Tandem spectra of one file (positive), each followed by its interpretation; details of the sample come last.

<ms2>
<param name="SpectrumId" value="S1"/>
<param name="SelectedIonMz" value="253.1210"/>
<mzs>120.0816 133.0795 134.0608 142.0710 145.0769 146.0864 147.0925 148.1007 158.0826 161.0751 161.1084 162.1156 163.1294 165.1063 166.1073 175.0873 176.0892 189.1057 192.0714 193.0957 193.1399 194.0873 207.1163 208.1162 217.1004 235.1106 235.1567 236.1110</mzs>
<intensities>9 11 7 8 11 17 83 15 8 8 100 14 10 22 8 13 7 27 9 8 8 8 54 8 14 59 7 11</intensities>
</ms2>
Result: Mass differences fit H2O to 235.1106, 2 H2O to 217.1004, CH2O2 to 207.1163, CH2O2 + H2O to 189.1057. Fragments with one fitting formula: 120.0816 C8H10N+. Candidate ion formulas, none certain: C10H22O5P+, score 0.36. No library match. RT 222 s.

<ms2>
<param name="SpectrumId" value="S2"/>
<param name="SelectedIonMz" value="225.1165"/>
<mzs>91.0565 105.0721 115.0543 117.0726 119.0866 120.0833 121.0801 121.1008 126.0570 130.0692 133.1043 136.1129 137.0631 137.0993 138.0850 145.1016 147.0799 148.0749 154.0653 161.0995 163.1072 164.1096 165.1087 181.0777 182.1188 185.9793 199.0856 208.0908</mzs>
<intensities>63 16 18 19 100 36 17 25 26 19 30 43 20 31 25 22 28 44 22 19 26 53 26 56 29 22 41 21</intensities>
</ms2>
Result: Mass differences fit NH3 to 208.0908, CH2O2 + H2O to 161.0995. Fragments with one fitting formula: 145.1016 C11H13+, 136.1129 C9H14N+, 121.1008 C9H13+. No formula scored well. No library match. RT 215 s.

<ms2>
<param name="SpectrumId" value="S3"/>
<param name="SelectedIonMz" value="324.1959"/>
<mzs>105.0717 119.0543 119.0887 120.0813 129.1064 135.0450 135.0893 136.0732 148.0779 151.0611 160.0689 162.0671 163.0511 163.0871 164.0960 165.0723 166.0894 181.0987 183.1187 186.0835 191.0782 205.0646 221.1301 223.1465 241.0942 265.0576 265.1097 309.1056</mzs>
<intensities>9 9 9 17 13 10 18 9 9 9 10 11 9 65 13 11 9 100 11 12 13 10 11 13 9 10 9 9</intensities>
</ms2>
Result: Ion formula probably C21H26NO2+. Much of the strong signal is not assigned to this ion. RT 210 s.

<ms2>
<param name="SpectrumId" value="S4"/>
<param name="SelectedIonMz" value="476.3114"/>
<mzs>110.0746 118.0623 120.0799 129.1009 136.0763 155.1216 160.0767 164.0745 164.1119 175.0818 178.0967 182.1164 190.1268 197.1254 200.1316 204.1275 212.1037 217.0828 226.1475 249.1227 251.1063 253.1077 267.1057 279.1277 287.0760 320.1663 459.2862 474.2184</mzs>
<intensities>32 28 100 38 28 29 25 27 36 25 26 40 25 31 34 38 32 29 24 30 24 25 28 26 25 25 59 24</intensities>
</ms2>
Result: Ion formula probably C26H42N3O5+. RT 219 s.
Peak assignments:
m/z 120.0799 C8H10N+
m/z 129.1009 C6H13N2O+
m/z 136.0763 C8H10NO+
m/z 178.0967 C9H12N3O+
m/z 182.1164 C10H16NO2+
m/z 217.0828 C8H13N2O5+
m/z 249.1227 C13H17N2O3+
m/z 251.1063 C17H15O2+
m/z 253.1077 C13H17O5+
m/z 459.2862 C26H39N2O5+

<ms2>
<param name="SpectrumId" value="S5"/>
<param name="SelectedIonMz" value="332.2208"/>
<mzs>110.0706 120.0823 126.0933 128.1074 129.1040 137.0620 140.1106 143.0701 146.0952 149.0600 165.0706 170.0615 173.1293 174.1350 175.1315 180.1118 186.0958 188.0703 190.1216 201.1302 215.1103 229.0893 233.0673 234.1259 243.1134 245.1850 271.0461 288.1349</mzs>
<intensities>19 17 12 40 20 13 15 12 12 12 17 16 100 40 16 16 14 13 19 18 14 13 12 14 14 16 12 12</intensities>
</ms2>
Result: Ion formula probably C20H30NO3+. Much of the strong signal is not assigned to this ion. RT 212 s.

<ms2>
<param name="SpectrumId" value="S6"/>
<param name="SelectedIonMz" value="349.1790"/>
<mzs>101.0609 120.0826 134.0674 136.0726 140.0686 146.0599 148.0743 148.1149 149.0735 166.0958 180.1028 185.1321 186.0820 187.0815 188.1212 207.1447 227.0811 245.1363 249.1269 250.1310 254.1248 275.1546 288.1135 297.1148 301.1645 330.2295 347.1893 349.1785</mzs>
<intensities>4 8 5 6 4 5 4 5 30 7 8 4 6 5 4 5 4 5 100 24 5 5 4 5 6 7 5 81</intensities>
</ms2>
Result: Candidate ion formulas, none certain: C15H29N2O5S+, score 0.12. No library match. RT 211 s.

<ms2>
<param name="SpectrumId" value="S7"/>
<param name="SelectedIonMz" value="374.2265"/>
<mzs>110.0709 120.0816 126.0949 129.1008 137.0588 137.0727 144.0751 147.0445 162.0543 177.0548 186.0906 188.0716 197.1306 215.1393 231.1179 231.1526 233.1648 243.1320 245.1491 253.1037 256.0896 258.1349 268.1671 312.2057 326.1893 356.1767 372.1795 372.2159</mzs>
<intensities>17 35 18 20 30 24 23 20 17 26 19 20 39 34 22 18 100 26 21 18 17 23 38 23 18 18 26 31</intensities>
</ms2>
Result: Ion formula probably C17H32N3O6+. A better scan would help confirm this. RT 213 s.
Chance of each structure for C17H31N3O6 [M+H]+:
Glu-Leu-Leu, CC(C)CC(NC(=O)C(CC(C)C)NC(=O)C(N)CCC(=O)O)C(=O)O: 6%
Glu-Leu-Ile, CCC(C)C(NC(=O)C(CC(C)C)NC(=O)C(N)CCC(=O)O)C(=O)O: 4%
CC(C)CC(NC(=O)C(CC(C)C)NC(=O)CCC(N)C(=O)O)C(=O)O: 4%
Glu-Ile-Leu, CCC(C)C(NC(=O)C(N)CCC(=O)O)C(=O)NC(CC(C)C)C(=O)O: 4%
not listed: 82%
Peak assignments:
m/z 110.0709 C5H8N3+
m/z 120.0816 C8H10N+
m/z 129.1008 C6H13N2O+
m/z 137.0588 C8H9O2+
m/z 144.0751 C5H10N3O2+
m/z 147.0445 C9H7O2+
m/z 162.0543 C9H8NO2+
m/z 177.0548 C10H9O3+
m/z 186.0906 C12H12NO+
m/z 188.0716 C11H10NO2+
m/z 197.1306 C15H17+
m/z 215.1393 C10H19N2O3+
m/z 233.1648 C14H21N2O+
m/z 243.1320 C11H19N2O4+
m/z 245.1491 C11H21N2O4+

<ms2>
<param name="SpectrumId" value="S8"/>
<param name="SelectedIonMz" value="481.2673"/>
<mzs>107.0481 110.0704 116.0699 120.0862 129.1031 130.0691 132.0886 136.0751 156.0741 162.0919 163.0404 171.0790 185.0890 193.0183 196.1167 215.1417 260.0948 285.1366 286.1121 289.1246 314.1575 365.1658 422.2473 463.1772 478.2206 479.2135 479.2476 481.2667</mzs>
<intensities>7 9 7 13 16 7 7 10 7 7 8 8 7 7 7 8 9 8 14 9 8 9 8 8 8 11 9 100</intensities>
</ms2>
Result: Ion formula probably C26H38N2NaO5+. Another ion of the same compound would help confirm this. RT 219 s.
Peak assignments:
m/z 107.0481 C7H7O+
m/z 116.0699 C5H10NO2+
m/z 129.1031 C6H13N2O+
m/z 136.0751 C8H10NO+
m/z 162.0919 C10H12NO+
m/z 185.0890 C6H14N2NaO3+
m/z 196.1167 C7H18NO5+
m/z 481.2667 C26H38N2NaO5+ (precursor)

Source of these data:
The study covers: Homo sapiens, Rattus norvegicus
MS platform: maXis
Preparation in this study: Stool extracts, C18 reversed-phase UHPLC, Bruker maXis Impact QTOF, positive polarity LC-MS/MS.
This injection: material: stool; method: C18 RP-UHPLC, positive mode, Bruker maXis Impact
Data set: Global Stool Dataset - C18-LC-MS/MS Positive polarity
